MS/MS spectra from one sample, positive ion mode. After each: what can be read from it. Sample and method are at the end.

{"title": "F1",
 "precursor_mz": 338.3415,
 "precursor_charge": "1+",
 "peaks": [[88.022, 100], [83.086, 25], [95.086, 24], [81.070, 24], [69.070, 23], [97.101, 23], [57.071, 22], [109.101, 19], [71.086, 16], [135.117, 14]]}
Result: The ion is C22H44NO+. Class: Fatty Acyls. Estimated probability 1.00. Eluted at 55.1 min.
Fragment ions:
  57.071 C4H9+
  69.070 C5H9+
  71.086 C5H11+
  81.070 C6H9+
  83.086 C6H11+
  95.086 C7H11+
  97.101 C7H13+
  109.101 C8H13+
  135.117 C10H15+

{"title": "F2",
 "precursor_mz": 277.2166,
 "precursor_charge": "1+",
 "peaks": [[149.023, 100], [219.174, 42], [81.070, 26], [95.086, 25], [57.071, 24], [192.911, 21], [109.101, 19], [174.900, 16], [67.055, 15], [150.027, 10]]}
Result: The ion is C18H29O2+. Estimated probability 0.99. Eluted at 55.1 min.
Fragment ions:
  57.071 C4H9+
  67.055 C5H7+
  81.070 C6H9+ (C12H20O2 lost)
  95.086 C7H11+ (C11H18O2 lost)
  109.101 C8H13+ (C10H16O2 lost)
  219.174 C15H23O+ (C3H6O lost)

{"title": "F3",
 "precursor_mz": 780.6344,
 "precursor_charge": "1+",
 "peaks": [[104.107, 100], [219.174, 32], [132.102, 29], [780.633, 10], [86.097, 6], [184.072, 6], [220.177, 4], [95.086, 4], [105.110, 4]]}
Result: Best ion formula, uncertain: C46H86NO8+. Eluted at 55.1 min.
Fragment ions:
  86.097 C5H12N+
  95.086 C7H11+
  104.107 C5H14NO+
  132.102 C6H14NO2+
  219.174 C15H23O+
  780.633 C46H86NO8+ precursor

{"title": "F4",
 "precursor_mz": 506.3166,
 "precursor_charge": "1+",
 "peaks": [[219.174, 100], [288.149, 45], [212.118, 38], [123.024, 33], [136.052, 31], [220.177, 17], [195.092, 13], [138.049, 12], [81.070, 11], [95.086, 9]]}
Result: Fragments with one fitting formula: 95.086 C7H11+, 81.070 C6H9+. Eluted at 55.1 min.

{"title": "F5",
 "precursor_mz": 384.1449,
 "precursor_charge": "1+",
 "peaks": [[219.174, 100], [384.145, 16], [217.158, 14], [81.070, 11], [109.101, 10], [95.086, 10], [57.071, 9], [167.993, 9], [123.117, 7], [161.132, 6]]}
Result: Formula candidates: C22H26NOS2+ (score 0.83, explains 91%). Top candidate: [M+H]+ of C22H25NOS2. Under C22H26NOS2+: peaks explained: 217.158 C15H21O+, 167.993 C7H6NS2+, 161.132 C12H17+, 123.117 C9H15+, 109.101 C8H13+, 95.086 C7H11+, 81.070 C6H9+, 57.071 C4H9+. Eluted at 55.1 min.

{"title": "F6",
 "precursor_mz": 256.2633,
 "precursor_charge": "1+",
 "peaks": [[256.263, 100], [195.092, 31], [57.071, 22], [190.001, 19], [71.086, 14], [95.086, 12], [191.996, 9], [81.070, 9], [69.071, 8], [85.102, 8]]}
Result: The ion is C16H34NO+. Possibly formed in the source. Eluted at 55.1 min.

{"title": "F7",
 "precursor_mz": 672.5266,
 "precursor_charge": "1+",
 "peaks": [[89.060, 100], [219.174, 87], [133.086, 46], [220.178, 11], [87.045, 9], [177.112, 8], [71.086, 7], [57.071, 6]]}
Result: Best ion formula, uncertain: C34H74NO11+. The call may need more than this one scan. Estimated probability 0.65. Eluted at 55.1 min.
Structure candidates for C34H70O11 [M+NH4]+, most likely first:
  10% CCCCCCCCCCOCC(C)OCC(C)OCC(C)OCC(C)OCCOCCOCCOCCOCCOCCO (in silico)
  90% not listed
Fragment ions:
  57.071 C4H9+
  71.086 C5H11+
  87.045 C4H7O2+
  89.060 C4H9O2+
  133.086 C6H13O3+
  177.112 C8H17O4+
  219.174 C15H23O+

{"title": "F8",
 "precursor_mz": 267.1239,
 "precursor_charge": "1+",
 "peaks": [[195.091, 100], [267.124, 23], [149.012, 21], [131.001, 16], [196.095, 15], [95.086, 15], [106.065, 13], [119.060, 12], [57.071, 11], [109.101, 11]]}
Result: Formula candidates: C15H15N4O+ (score 0.68, explains 58%). Top candidate: [M+H]+ of C15H14N4O. Under C15H15N4O+: fragment formulas: 195.091 C13H11N2+, 119.060 C7H7N2+, 106.065 C7H8N+, 95.086 C7H11+, 57.071 C4H9+. Eluted at 55.1 min.

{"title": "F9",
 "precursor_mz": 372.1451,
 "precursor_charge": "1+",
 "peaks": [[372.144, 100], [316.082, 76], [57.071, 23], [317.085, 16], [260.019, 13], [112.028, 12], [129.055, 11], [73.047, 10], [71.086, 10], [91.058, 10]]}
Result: Precursor loses C4H8 to 316.082. Fragments with one fitting formula: 129.055 C6H9O3+, 71.086 C5H11+. Eluted at 55.2 min.

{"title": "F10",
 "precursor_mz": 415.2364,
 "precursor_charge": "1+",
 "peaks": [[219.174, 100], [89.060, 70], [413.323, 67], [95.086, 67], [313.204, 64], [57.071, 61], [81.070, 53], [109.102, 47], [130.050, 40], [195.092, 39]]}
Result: Fragments with one fitting formula: 130.050 C5H8NO3+, 109.102 C8H13+, 95.086 C7H11+, 89.060 C4H9O2+, 81.070 C6H9+. Eluted at 55.2 min.

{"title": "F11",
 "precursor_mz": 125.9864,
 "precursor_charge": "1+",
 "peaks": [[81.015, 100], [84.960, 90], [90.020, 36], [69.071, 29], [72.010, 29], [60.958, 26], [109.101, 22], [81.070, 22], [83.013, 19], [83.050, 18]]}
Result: No annotation. Eluted at 55.2 min.

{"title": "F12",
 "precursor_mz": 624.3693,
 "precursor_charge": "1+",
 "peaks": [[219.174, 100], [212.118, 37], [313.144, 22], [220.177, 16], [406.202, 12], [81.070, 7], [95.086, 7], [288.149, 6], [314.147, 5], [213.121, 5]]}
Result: Fragments with one fitting formula: 95.086 C7H11+, 81.070 C6H9+. Eluted at 55.2 min.

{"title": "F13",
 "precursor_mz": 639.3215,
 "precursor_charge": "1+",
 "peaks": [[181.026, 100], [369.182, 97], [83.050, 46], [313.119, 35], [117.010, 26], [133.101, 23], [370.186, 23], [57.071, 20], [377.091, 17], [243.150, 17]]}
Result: Fragments with one fitting formula: 133.101 C10H13+, 83.050 C5H7O+. Eluted at 55.2 min.

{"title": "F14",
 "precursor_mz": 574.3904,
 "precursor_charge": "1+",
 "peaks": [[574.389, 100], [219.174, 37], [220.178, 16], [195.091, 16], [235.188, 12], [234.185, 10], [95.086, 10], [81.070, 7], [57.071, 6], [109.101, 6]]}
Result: Fragments with one fitting formula: 109.101 C8H13+, 95.086 C7H11+, 81.070 C6H9+. Eluted at 55.2 min.

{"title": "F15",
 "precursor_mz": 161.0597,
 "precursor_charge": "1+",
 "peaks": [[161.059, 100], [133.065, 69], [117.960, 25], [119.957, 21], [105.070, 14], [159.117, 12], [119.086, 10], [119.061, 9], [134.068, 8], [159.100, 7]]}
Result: Best ion formula, uncertain: C10H9O2+. Eluted at 55.2 min.

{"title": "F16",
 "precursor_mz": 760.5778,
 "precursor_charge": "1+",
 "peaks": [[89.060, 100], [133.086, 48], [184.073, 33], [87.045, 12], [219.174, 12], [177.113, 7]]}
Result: Fragments with one fitting formula: 133.086 C6H13O3+, 89.060 C4H9O2+, 87.045 C4H7O2+. Eluted at 55.2 min.

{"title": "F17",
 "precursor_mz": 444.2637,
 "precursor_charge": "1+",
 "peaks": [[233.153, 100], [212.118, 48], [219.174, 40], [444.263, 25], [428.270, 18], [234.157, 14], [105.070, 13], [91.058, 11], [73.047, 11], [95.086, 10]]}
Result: Fragments with one fitting formula: 105.070 C8H9+, 95.086 C7H11+. Eluted at 55.2 min.

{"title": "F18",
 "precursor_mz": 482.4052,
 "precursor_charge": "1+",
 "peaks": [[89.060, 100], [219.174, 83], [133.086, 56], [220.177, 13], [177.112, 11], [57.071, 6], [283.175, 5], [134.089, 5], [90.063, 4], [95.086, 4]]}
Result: Ion C25H56NO7+, likely [M+NH4]+ of C25H52O7; structure open. Class: Organooxygen compounds. A better scan would help confirm this. Estimated probability 0.86. Eluted at 55.3 min.
Structure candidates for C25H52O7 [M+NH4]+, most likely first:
  17% CCCCCCCCCCCCCOCCOCCOCCOCCOCCOCCO
  10% CCCCCCCCCCCC(C)OCCOCCOCCOCCOCCOCCO (in silico)
  3% CC(C)CCCCCCCCCCOCCOCCOCCOCCOCCOCCO
  70% not listed
Fragment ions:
  57.071 C4H9+
  95.086 C7H11+
  219.174 C15H23O+
  283.175 C12H27O7+ (C13H29N lost)

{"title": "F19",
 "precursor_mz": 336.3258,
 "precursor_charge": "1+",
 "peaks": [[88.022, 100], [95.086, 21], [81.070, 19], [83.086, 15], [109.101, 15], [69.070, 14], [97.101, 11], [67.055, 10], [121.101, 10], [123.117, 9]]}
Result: The ion is C22H42NO+. Estimated probability 0.97. Eluted at 55.3 min.
Fragment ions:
  67.055 C5H7+
  69.070 C5H9+
  81.070 C6H9+
  83.086 C6H11+
  95.086 C7H11+
  97.101 C7H13+
  109.101 C8H13+
  121.101 C9H13+
  123.117 C9H15+

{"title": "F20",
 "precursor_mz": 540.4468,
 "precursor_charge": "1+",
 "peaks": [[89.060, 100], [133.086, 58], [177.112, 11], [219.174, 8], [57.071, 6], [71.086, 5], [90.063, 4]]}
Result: Ion C28H62NO8+, likely [M+NH4]+ of C28H58O8; structure open. Class: Organooxygen compounds. Estimated probability 0.89. Eluted at 55.3 min.
Structure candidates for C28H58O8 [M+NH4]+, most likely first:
  21% CCCCCCCCCCCCCCOCCOCCOCCOCCOCCOCCOCCO
  8% CCCCCCCCCCCCC(C)OCCOCCOCCOCCOCCOCCOCCO (in silico)
  71% not listed
Fragment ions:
  57.071 C4H9+
  71.086 C5H11+
  219.174 C15H23O+

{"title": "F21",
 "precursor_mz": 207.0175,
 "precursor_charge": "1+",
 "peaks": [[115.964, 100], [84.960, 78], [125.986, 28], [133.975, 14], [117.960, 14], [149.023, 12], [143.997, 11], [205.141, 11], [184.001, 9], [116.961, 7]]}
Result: Reads as inorganic or metal-containing ion. Estimated probability 0.80. Eluted at 55.3 min.

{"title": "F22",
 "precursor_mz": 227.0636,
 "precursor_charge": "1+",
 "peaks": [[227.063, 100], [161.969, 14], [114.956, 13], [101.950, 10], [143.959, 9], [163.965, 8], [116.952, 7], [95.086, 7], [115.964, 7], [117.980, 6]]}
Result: Unknown. Eluted at 55.3 min.

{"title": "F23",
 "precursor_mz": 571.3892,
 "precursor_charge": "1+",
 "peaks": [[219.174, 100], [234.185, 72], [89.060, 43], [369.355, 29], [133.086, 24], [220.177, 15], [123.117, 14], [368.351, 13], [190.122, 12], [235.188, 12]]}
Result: Fragments with one fitting formula: 133.086 C6H13O3+, 123.117 C9H15+, 89.060 C4H9O2+. Eluted at 55.3 min.

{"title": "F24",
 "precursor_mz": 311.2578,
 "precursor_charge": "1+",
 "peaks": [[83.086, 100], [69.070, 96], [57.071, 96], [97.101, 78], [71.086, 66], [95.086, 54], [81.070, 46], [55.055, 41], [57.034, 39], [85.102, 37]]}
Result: Ion C19H35O3+, likely [M+H-H2O]+ of C19H36O4; structure open. Class: Glycerolipids. Estimated probability 0.86. Eluted at 55.3 min.
Fragment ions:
  55.055 C4H7+
  57.034 C3H5O+
  57.071 C4H9+
  69.070 C5H9+
  71.086 C5H11+
  81.070 C6H9+
  83.086 C6H11+
  85.102 C6H13+
  95.086 C7H11+
  97.101 C7H13+

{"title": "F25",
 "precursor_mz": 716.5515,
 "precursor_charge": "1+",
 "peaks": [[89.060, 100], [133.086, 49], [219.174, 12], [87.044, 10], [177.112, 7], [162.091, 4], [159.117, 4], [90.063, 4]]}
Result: [M+NH4]+ of C36H74O12; a weak lead is CCCCCCCCCCCCCCOCCOCCOCCOCCOCCOCCOCCOCCOCCOCCOCCO or something close to it. Class: Organooxygen compounds. Estimated probability 0.59. Eluted at 55.3 min.
Structure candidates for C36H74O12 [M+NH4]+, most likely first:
  59% CCCCCCCCCCCCCCOCCOCCOCCOCCOCCOCCOCCOCCOCCOCCOCCO
  41% not listed
Fragment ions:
  87.044 C4H7O2+
  89.060 C4H9O2+
  133.086 C6H13O3+
  159.117 C12H15+
  162.091 C10H12NO+
  177.112 C8H17O4+
  219.174 C15H23O+

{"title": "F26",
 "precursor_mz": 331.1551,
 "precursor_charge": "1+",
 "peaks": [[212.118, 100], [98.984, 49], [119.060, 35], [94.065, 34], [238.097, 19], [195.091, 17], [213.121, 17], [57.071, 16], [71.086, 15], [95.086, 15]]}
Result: Best ion formula, uncertain: C20H19N4O+. Class: Benzene and substituted derivatives. Estimated probability 0.69. Eluted at 55.4 min.
Structure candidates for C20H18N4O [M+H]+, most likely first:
  33% 1-(N,N'-diphenylcarbamimidoyl)-3-phenylurea, O=C(NC(=Nc1ccccc1)Nc1ccccc1)Nc1ccccc1
  67% not listed
Fragment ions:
  57.071 C4H9+
  71.086 C5H11+
  94.065 C6H8N+
  95.086 C7H11+
  119.060 C7H7N2+
  195.091 C13H11N2+ (C7H8N2O lost)
  212.118 C13H14N3+ (C7H5NO lost)
  238.097 C14H12N3O+ (C6H7N lost)

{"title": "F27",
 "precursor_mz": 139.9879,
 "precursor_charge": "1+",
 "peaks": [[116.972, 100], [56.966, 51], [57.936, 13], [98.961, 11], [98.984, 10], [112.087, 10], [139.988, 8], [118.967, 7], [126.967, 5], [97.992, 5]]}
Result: Reads as inorganic or metal-containing ion. Estimated probability 0.80. Eluted at 55.4 min.

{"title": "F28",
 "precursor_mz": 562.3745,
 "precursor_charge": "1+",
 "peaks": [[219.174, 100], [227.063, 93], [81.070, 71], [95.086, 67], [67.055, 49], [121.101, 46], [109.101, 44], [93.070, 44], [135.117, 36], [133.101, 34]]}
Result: Best ion formula, uncertain: C32H52NO7+. Estimated probability 0.63. Eluted at 55.4 min.
Fragment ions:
  67.055 C5H7+
  81.070 C6H9+
  93.070 C7H9+
  95.086 C7H11+
  109.101 C8H13+
  121.101 C9H13+
  133.101 C10H13+
  135.117 C10H15+
  219.174 C15H23O+

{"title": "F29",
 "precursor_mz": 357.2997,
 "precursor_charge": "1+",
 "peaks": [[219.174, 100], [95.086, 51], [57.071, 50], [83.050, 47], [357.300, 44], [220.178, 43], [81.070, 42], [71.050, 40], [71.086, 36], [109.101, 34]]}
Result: The ion is C21H41O4+. Estimated probability 0.98. Eluted at 55.4 min.
Fragment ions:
  57.071 C4H9+
  71.050 C4H7O+
  71.086 C5H11+
  81.070 C6H9+
  83.050 C5H7O+
  95.086 C7H11+
  109.101 C8H13+
  357.300 C21H41O4+ precursor

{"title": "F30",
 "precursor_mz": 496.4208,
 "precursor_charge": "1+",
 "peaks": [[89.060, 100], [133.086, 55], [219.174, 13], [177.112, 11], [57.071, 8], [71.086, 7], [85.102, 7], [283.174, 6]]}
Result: Ion C26H58NO7+, likely [M+NH4]+ of C26H54O7; structure open. Class: Organooxygen compounds. A better scan would help confirm this. Estimated probability 0.87. Eluted at 55.4 min.
Structure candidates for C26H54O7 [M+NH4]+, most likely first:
  46% 3,6,9,12,15,18-Hexaoxadotriacontan-1-ol, CCCCCCCCCCCCCCOCCOCCOCCOCCOCCOCCO
  54% not listed
Fragment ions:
  57.071 C4H9+
  71.086 C5H11+
  85.102 C6H13+
  219.174 C15H23O+
  283.174 C12H27O7+

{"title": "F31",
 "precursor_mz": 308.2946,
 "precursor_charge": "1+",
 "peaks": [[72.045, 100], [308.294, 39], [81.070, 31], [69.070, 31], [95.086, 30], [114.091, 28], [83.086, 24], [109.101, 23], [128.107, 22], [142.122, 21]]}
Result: A weak lead: FA 18:2 amide of dimethylamine, C20H37NO, [M+H]+. Estimated probability 0.56. Eluted at 55.5 min.
Fragment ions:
  69.070 C5H9+
  72.045 C3H6NO+
  81.070 C6H9+
  83.086 C6H11+
  95.086 C7H11+
  109.101 C8H13+ (C12H25NO lost)
  114.091 C6H12NO+ (C14H26 lost)
  128.107 C7H14NO+ (C13H24 lost)
  142.122 C8H16NO+ (C12H22 lost)
  308.294 C20H38NO+ precursor

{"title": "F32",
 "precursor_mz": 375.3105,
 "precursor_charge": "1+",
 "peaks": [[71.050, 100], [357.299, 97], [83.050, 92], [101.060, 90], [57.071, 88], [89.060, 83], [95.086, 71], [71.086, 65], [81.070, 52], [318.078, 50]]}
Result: Ion C21H43O5+, likely [M+H]+ of C21H42O5; structure open. Estimated probability 0.89. Eluted at 55.5 min.
Structure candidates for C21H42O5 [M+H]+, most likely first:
  35% [3-hydroxy-2,2-bis(hydroxymethyl)propyl] hexadecanoate, CCCCCCCCCCCCCCCC(=O)OCC(CO)(CO)CO
  65% not listed
Fragment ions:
  57.071 C4H9+
  71.050 C4H7O+
  71.086 C5H11+
  81.070 C6H9+
  83.050 C5H7O+
  95.086 C7H11+
  101.060 C5H9O2+
  357.299 C21H41O4+ (H2O lost)

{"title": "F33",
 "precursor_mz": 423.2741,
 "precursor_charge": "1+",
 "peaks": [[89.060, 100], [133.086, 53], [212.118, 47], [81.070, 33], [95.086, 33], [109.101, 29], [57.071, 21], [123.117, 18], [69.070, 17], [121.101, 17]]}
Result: Best ion formula, uncertain: C24H39O6+. Estimated probability 0.81. Eluted at 55.5 min.
Fragment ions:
  57.071 C4H9+
  69.070 C5H9+
  81.070 C6H9+
  95.086 C7H11+
  109.101 C8H13+
  121.101 C9H13+
  123.117 C9H15+

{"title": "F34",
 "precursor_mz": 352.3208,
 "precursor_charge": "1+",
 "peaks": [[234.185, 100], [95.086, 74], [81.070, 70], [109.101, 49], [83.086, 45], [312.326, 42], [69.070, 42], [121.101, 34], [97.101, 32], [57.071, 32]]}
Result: The ion is C22H42NO2+. Estimated probability 0.99. Eluted at 55.5 min.
Fragment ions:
  57.071 C4H9+
  69.070 C5H9+
  81.070 C6H9+
  83.086 C6H11+
  95.086 C7H11+
  97.101 C7H13+
  109.101 C8H13+
  121.101 C9H13+

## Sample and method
Species: Nelumbo nucifera
MS platform: Q Exactive
Study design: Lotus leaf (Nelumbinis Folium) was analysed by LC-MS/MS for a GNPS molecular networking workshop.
Material: leaf
Method: Q Exactive
Data set: Workshop molecular network
